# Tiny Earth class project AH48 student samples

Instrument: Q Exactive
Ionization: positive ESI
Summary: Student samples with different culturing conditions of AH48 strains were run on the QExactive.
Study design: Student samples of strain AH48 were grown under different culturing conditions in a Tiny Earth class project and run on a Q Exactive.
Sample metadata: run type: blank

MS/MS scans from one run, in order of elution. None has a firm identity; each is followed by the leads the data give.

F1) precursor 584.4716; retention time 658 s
50-100%: 89.060 [C4H9O2+]
15-50%: 133.086 [C6H13O3+]
4-15%: 55.055 [C4H7+], 57.070 [C4H9+], 69.070 [C5H9+], 71.086 [C5H11+], 85.101 [C6H13+], 87.044 [C4H7O2+], 95.086 [C7H11+], 97.065 [C6H9O+], 99.044 [C5H7O2+], 109.101 [C8H13+], 111.081 [C7H11O+], 113.060 [C6H9O2+], 121.101 [C9H13+], 123.080 [C8H11O+], 177.113 [C8H17O4+], 371.229 [C16H35O9+]
ID: Likely CCCCCCCCCCCCCCOCCOCCOCCOCCOCCOCCOCCOCCO or a close isomer (C30H62O9, [M+NH4]+).
Possible structures for C30H62O9 [M+NH4]+ (probability): CCCCCCCCCCCCCCOCCOCCOCCOCCOCCOCCOCCOCCO 0.71; something else 0.29

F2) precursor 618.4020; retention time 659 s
50-100%: 87.044 [C4H7O2+], 177.128 [C12H17O+], 191.143 [C13H19O+], 207.102 [C12H15O3+], 263.165 [C16H23O3+], 277.180 [C17H25O3+]
15-50%: 121.065 [C8H9O+], 135.081 [C9H11O+], 163.076 [C10H11O2+], 191.107 [C12H15O2+], 221.118 [C13H17O3+], 277.144 [C16H21O4+]
4-15%: 123.080 [C8H11O+], 177.093, 219.138 [C14H19O2+], 233.154 [C15H21O2+]
0-4%: 97.065
ID: Likely formula C35H52O8 ([M+NH4]+, ion C35H56NO8+).
Possible structures for C35H52O8 [M+NH4]+ (probability): COc1c(C)cc(CCC(=O)OCCOCCOCCOC(=O)CCc2cc(C)c(O)c(C(C)(C)C)c2)cc1C(C)(C)C 0.06; CCC(C)(C)c1cc(CCC(=O)OCCOCCOCCOC(=O)CCc2cc(C)c(O)c(C(C)(C)C)c2)cc(C)c1O (in silico) 0.05; Cc1cc(CCC(=O)OCCOCCOCCOC(=O)CCc2cc(C(C)(C)C)c(O)c(C)c2C)cc(C(C)(C)C)c1O (in silico) 0.03; something else 0.86

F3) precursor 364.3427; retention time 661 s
50-100%: 89.060, 151.097 [C6H15O4+]
4-15%: 57.070 [C4H9+], 97.065 [C6H9O+], 99.044 [C5H7O2+], 101.060 [C5H9O2+], 133.086
0-4%: 73.029, 113.060
ID: Tentatively 2-[2-(2-tetradecoxyethoxy)ethoxy]ethanol, CCCCCCCCCCCCCCOCCOCCOCCO or a related isomer (C20H42O4, [M+NH4]+).
Possible structures for C20H42O4 [M+NH4]+ (probability): 2-[2-(2-tetradecoxyethoxy)ethoxy]ethanol, CCCCCCCCCCCCCCOCCOCCOCCO 0.69; something else 0.31

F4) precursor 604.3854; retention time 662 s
50-100%: 177.128 [C12H17O+], 207.102 [C12H15O3+], 263.164 [C16H23O3+]
15-50%: 87.044 [C4H7O2+], 121.065 [C8H9O+]
4-15%: 163.075 [C10H11O2+], 219.138 [C14H19O2+]
ID: Tentatively Cc1cc(CCC(=O)OCCOCCOCCOC(=O)CCc2cc(C)c(O)c(C(C)(C)C)c2)cc(C(C)(C)C)c1O (C34H50O8, [M+NH4]+). Likely class: Benzene and substituted derivatives.
Possible structures for C34H50O8 [M+NH4]+ (probability): Cc1cc(CCC(=O)OCCOCCOCCOC(=O)CCc2cc(C)c(O)c(C(C)(C)C)c2)cc(C(C)(C)C)c1O 0.58; something else 0.42

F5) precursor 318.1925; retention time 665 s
50-100%: 97.065 [C6H9O+], 99.044 [C5H7O2+], 101.060 [C5H9O2+], 113.060 [C6H9O2+], 241.196
15-50%: 59.050 [C3H7O+], 69.070 [C5H9+], 95.049 [C6H7O+], 95.086 [C7H11+], 109.065 [C7H9O+], 109.101 [C8H13+], 111.081 [C7H11O+], 115.076 [C6H11O2+], 123.080 [C8H11O+], 137.096 [C9H13O+], 155.107 [C9H15O2+], 157.086 [C8H13O3+], 169.086 [C9H13O3+]
ID: Likely formula C15H24O6 ([M+NH4]+, ion C15H28NO6+).

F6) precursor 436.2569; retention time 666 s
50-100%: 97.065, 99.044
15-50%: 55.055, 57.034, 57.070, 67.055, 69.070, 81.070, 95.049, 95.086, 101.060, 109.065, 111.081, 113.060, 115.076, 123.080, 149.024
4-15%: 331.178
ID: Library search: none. Ranked ion formulas (unconfirmed): C20H38NO9+ (score 0.19, explains 100%). By mass alone: 95.086 C7H11+, 81.070 C6H9+, 69.070 C5H9+, 67.055 C5H7+, 57.070 C4H9+, 57.034 C3H5O+, 55.055 C4H7+.

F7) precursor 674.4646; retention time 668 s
50-100%: 267.123 [C14H19O5+], 323.186 [C18H27O5+]
15-50%: 163.112 [C11H15O+], 219.175 [C15H23O+ (piece *Cc1cc(C(C)(C)C)c(O)c(C(C)(C)C)c1)], 415.176
4-15%: 81.070 [C6H9+], 83.049 [C5H7O+], 89.060, 95.086 [C7H11+], 97.065 [C6H9O+], 101.060 [C5H9O2+], 107.049 [C7H7O+ hydroxybenzyl], 109.101 [C8H13+], 123.081 [C8H11O+], 149.060 [C9H9O2+], 161.081 [C7H13O4+], 433.188 [C23H29O8+], 471.239
ID: Likely CC(C)(C)c1cc(CCC(=O)OCC(CO)(CO)COC(=O)CCc2cc(C(C)(C)C)c(O)c(C(C)(C)C)c2)cc(C(C)(C)C)c1O (C39H60O8, [M+NH4]+).
Possible structures for C39H60O8 [M+NH4]+ (probability): CC(C)(C)c1cc(CCC(=O)OCC(CO)(CO)COC(=O)CCc2cc(C(C)(C)C)c(O)c(C(C)(C)C)c2)cc(C(C)(C)C)c1O 0.74; something else 0.26

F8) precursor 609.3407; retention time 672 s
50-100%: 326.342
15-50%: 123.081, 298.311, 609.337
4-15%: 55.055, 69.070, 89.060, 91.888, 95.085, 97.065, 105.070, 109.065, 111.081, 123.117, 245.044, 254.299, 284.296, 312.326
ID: The ion is C34H50NaO8+. Another ion of the same compound would help confirm this. Much of the strong signal is not assigned to this ion.

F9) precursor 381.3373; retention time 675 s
50-100%: 69.070 [C5H9+], 86.060, 95.086 [C7H11+], 109.101 [C8H13+], 115.087, 123.117 [C9H15+], 151.148 [C11H19+], 340.359, 363.327 [C24H43O2+ loss of H2O]
15-50%: 81.070 [C6H9+], 83.086 [C6H11+], 97.065 [C6H9O+], 97.101 [C7H13+], 111.117 [C8H15+], 121.101 [C9H13+], 137.096 [C9H13O+], 137.133 [C10H17+], 163.148 [C12H19+]
ID: Tentative composition C24H45O3+. A better scan would help confirm this.

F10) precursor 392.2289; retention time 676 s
50-100%: 97.065 [C6H9O+], 99.044 [C5H7O2+], 113.060 [C6H9O2+], 149.024 [C8H5O3+], 150.027
15-50%: 57.070 [C4H9+], 59.050 [C3H7O+], 69.070 [C5H9+], 71.086 [C5H11+], 87.044 [C4H7O2+], 95.086 [C7H11+], 99.080 [C6H11O+], 101.060 [C5H9O2+], 109.065 [C7H9O+], 111.081 [C7H11O+], 115.076 [C6H11O2+], 123.081 [C8H11O+], 169.086 [C9H13O3+]
ID: Tentative composition C18H34NO8+.

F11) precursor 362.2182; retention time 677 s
50-100%: 97.065 [C6H9O+], 99.044 [C5H7O2+], 113.060 [C6H9O2+]
15-50%: 55.055 [C4H7+], 57.034 [C3H5O+], 59.050 [C3H7O+], 69.071 [C5H9+], 71.050 [C4H7O+], 93.070 [C7H9+], 95.086 [C7H11+], 99.081 [C6H11O+], 101.060 [C5H9O2+], 109.065 [C7H9O+], 109.102 [C8H13+], 111.081 [C7H11O+], 123.081 [C8H11O+], 157.087 [C8H13O3+], 169.087 [C9H13O3+]
ID: Likely formula C17H28O7 ([M+NH4]+, ion C17H32NO7+).

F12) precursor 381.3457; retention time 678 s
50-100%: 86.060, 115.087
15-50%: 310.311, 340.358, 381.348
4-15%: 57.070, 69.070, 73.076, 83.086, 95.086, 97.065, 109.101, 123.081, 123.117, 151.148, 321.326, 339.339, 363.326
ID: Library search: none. No confident formula. By mass alone: 151.148 C11H19+, 123.117 C9H15+, 115.087 C5H11N2O+, 109.101 C8H13+, 95.086 C7H11+, 86.060 C4H8NO+, 69.070 C5H9+, 57.070 C4H9+.

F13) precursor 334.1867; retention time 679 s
50-100%: 97.065 [C6H9O+], 101.060 [C5H9O2+], 113.060 [C6H9O2+]
15-50%: 59.050 [C3H7O+], 69.070 [C5H9+], 73.029 [C3H5O2+], 81.070 [C6H9+], 89.060 [C4H9O2+], 95.086 [C7H11+], 99.044 [C5H7O2+], 107.070 [C4H11O3+], 109.065 [C7H9O+], 111.044 [C6H7O2+], 111.081 [C7H11O+], 115.075 [C6H11O2+], 123.081 [C8H11O+], 131.071 [C6H11O3+], 169.086 [C9H13O3+]
ID: Likely formula C15H24O7 ([M+NH4]+, ion C15H28NO7+).

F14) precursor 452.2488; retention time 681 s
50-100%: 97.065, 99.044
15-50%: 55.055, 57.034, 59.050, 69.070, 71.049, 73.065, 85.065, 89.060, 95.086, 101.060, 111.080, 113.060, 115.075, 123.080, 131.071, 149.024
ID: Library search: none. Ranked ion formulas (unconfirmed): C20H38NO10+ (score 0.35, explains 100%). By mass alone: 95.086 C7H11+, 89.060 C4H9O2+, 69.070 C5H9+, 59.050 C3H7O+, 57.034 C3H5O+, 55.055 C4H7+.

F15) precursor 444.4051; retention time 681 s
50-100%: 69.070 [C5H9+], 95.086 [C7H11+], 109.101 [C8H13+]
15-50%: 55.055 [C4H7+], 57.070 [C4H9+], 71.086 [C5H11+], 81.070 [C6H9+], 83.086 [C6H11+], 97.101 [C7H13+], 101.060 [C5H9O2+], 111.117 [C8H15+], 123.117 [C9H15+], 137.133 [C10H17+], 151.148 [C11H19+]
4-15%: 67.055 [C5H7+], 85.065 [C5H9O+], 125.133 [C9H17+], 127.112 [C8H15O+]
ID: Likely formula C26H50O4 ([M+NH4]+, ion C26H54NO4+).
